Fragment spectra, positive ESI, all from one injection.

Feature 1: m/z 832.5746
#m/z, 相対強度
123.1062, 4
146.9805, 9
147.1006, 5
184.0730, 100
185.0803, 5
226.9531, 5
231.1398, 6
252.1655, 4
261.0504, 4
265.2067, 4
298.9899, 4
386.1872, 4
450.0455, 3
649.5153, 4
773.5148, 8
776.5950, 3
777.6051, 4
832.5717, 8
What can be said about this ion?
[M+H]+ of PC 40:7, C48H82NO8P. This scan alone may not settle the call. Eluted at 592 s.
Fragment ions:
  773.5148 C45H74O8P+ (loss of C3H9N)
  261.0504 C10H14O6P+
  185.0803 C9H13O4+
  147.1006 C7H15O3+

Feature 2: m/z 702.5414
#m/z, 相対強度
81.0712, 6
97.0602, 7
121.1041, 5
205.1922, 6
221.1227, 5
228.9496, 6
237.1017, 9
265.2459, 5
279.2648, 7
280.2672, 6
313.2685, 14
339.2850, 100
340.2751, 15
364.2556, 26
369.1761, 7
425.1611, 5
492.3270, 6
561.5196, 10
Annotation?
The ion is C39H77NO7P+. Some main peaks are unassigned, so the spectrum may be mixed. Eluted at 789 s.

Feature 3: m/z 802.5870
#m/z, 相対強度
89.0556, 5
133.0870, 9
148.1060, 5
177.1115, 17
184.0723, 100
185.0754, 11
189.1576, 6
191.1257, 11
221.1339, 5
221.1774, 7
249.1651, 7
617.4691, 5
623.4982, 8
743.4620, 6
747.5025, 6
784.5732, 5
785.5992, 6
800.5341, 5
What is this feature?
Tentatively the lipid PC 36:2;O (C44H84NO9P, [M+H]+). This scan alone may not settle the call. Eluted at 564 s.

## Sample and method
Organism: Mus musculus
Instrument: maXis 4G
Preparation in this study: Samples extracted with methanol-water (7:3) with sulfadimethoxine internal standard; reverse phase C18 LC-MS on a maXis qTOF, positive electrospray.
Sample metadata: material: gallbladder; treatment: vehicle; extract: methanol-water (7:3)
Title: Bile acids gavage experiment
